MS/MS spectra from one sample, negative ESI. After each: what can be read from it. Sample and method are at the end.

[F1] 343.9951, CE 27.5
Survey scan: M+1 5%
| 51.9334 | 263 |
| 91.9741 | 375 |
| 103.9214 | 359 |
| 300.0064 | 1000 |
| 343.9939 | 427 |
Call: Reads as inorganic or metal-containing ion. Confidence 0.65. RT = 16.1 min

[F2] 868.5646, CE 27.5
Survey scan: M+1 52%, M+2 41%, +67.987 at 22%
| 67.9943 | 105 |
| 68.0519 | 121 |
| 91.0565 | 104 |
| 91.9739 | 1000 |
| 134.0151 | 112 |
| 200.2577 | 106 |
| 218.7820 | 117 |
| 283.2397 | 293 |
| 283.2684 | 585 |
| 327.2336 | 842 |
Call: By mass alone: 91.0565 C7H7-, 68.0519 C4H6N-. No formula scored well. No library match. RT = 10.3 min

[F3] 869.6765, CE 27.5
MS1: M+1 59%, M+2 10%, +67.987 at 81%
| 78.9598 | 152 | (O3P-)
| 91.9722 | 276 |
| 91.9781 | 325 |
| 147.9793 | 129 |
| 168.0440 | 414 | (C4H11NO4P-)
| 313.9967 | 152 |
| 343.0902 | 147 |
| 480.7177 | 151 |
| 540.1680 | 147 |
| 795.6397 | 1000 | (C46H88N2O6P- (loss of C3H6O2))
Call: Probably SM 42:3;O2, C47H91N2O6P, as [M+CH3COO]-. Confidence 0.88. RT = 13.0 min

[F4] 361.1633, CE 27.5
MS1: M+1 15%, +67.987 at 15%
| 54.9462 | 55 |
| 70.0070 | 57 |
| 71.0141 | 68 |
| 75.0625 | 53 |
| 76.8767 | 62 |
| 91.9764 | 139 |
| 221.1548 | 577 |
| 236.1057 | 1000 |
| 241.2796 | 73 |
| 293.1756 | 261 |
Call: Tentative formulas, best first: C20H25O6-, score 0.54. Top candidate: [M-H]- of C20H26O6. If C20H25O6-: fragments: 221.1548 C14H21O2-, 71.0141 C3H3O2-. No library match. RT = 16.8 min

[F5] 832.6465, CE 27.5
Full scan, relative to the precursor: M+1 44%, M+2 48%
| 91.9725 | 147 |
| 91.9788 | 132 |
| 136.8445 | 56 |
| 259.2427 | 101 | (C19H31-)
| 285.9537 | 54 |
| 303.2326 | 1000 | (C20H31O2-)
| 431.8718 | 58 |
| 438.5247 | 66 |
| 546.3930 | 162 | (C30H57ClNO5-)
Call: Probably HexCer 41:1;O2, C47H91NO8, as [M+Cl]-. This ion alone may not settle the call. Confidence 0.87. RT = 16.2 min

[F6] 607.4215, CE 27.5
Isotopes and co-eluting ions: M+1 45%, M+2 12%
| 85.0300 | 154 | (C4H5O2-)
| 91.9761 | 692 |
| 113.0259 | 1000 | (C5H5O3-)
| 324.8923 | 176 |
| 431.3900 | 468 | (C29H51O2- (loss of C6H8O6))
| 445.7273 | 214 |
Call: Ion formula probably C35H59O8-. Confidence 0.71. RT = 7.8 min

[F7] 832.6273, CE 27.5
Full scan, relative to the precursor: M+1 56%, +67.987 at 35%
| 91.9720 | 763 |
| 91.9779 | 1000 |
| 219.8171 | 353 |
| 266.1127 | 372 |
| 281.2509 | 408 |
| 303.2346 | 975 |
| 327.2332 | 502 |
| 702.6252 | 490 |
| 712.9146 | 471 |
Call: Ion formula probably C49H87NO7P-. A better scan would help confirm this. RT = 16.4 min

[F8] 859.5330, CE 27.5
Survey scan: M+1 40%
| 78.9597 | 208 | (O3P-)
| 91.9757 | 1000 |
| 255.2344 | 290 | (C16H31O2-)
| 305.2498 | 492 | (C20H33O2-)
| 386.3032 | 230 |
| 687.4617 | 270 | (C37H68O9P- (loss of C8H12O4))
| 856.4186 | 277 |
Call: Probably PI 36:3, C45H81O13P, as [M-H]-. Confidence 0.80. RT = 9.1 min

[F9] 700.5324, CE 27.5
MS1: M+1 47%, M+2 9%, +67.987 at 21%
| 91.9745 | 164 |
| 131.1768 | 51 |
| 255.2328 | 142 | (C16H31O2-)
| 281.2490 | 1000 | (C18H33O2-)
| 436.2826 | 79 | (C21H43NO6P-)
Call: Ion C39H75NO7P-, likely [M-H]- of C39H76NO7P; structure open. Likely class: Glycerophospholipids. Confidence 0.81. RT = 12.3 min

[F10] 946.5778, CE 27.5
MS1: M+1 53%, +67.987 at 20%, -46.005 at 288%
| 91.9750 | 1000 |
| 112.9873 | 646 | (C4HO4-)
| 399.2027 | 201 |
| 447.1805 | 192 |
| 677.8021 | 204 |
| 776.5789 | 233 |
| 791.6172 | 227 |
Call: Ion formula probably C50H86NNaO12P-. This ion alone may not settle the call. Confidence 0.64. RT = 10.7 min

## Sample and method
Source: Mus musculus
Acquired on: Thermo Q Exactive Orbitrap
Material: blood plasma
Medium: control diet
Treatment: dimethyl fumarate
Run details: sample source: Plasma; diet: ctrl; chromatography: Reversed phase; Thermo Acclaim C30 (150 x 2.1mm,3um)
Title: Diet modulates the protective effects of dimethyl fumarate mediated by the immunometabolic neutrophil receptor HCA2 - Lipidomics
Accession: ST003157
